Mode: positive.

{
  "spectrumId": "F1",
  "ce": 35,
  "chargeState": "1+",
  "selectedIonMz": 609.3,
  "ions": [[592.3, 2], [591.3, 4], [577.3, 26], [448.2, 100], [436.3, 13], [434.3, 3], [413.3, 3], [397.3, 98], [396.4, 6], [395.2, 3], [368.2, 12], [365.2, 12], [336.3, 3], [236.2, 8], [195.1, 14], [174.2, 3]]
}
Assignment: [M+H]+ of C33H40N2O9; best candidate, uncertain: Reserpine, COC(=O)C1C2CC3c4[nH]c5cc(OC)ccc5c4CCN3CC2CC(OC(=O)c2cc(OC)c(OC)c(OC)c2)C1OC. This spectrum alone may not be enough to confirm it. Elutes at 11.7 min.
Candidates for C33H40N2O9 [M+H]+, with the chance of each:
Reserpine, COC(=O)C1C2CC3c4[nH]c5cc(OC)ccc5c4CCN3CC2CC(OC(=O)c2cc(OC)c(OC)c(OC)c2)C1OC: 0.50
Methoserpidine, COC(=O)C1C2CC3c4[nH]c5ccc(OC)cc5c4CCN3CC2CC(OC(=O)c2cc(OC)c(OC)c(OC)c2)C1OC: 0.07
none of these: 0.43

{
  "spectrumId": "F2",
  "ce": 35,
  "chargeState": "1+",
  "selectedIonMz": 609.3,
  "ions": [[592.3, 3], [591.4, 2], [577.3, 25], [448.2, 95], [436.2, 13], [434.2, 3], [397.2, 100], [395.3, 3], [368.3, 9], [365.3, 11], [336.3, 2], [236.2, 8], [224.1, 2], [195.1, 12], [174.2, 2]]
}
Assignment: [M+H]+ of C33H40N2O9; best candidate, uncertain: Reserpine, COC(=O)C1C2CC3c4[nH]c5cc(OC)ccc5c4CCN3CC2CC(OC(=O)c2cc(OC)c(OC)c(OC)c2)C1OC. This spectrum alone may not be enough to confirm it. Elutes at 11.6 min.
Candidates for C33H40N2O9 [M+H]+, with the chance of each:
Reserpine, COC(=O)C1C2CC3c4[nH]c5cc(OC)ccc5c4CCN3CC2CC(OC(=O)c2cc(OC)c(OC)c(OC)c2)C1OC: 0.52
Methoserpidine, COC(=O)C1C2CC3c4[nH]c5ccc(OC)cc5c4CCN3CC2CC(OC(=O)c2cc(OC)c(OC)c(OC)c2)C1OC: 0.07
none of these: 0.41

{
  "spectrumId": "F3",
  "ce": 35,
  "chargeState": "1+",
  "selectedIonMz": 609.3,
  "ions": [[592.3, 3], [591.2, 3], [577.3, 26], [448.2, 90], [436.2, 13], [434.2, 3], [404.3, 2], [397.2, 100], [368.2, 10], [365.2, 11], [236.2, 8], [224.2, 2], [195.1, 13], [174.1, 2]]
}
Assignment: [M+H]+ of C33H40N2O9; best candidate, uncertain: Reserpine, COC(=O)C1C2CC3c4[nH]c5cc(OC)ccc5c4CCN3CC2CC(OC(=O)c2cc(OC)c(OC)c(OC)c2)C1OC. This spectrum alone may not be enough to confirm it. Elutes at 11.6 min.
Candidates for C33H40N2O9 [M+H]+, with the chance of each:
Reserpine, COC(=O)C1C2CC3c4[nH]c5cc(OC)ccc5c4CCN3CC2CC(OC(=O)c2cc(OC)c(OC)c(OC)c2)C1OC: 0.52
Methoserpidine, COC(=O)C1C2CC3c4[nH]c5ccc(OC)cc5c4CCN3CC2CC(OC(=O)c2cc(OC)c(OC)c(OC)c2)C1OC: 0.07
none of these: 0.41

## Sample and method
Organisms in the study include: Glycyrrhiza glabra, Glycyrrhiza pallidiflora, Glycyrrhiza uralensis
MS platform: LTQ-FT (Thermo Fisher Scientific)
Sample metadata: tissue: leaf; organism: Glycyrrhiza uralensis; isolate: KDRI2022_SE34_GU0001
Data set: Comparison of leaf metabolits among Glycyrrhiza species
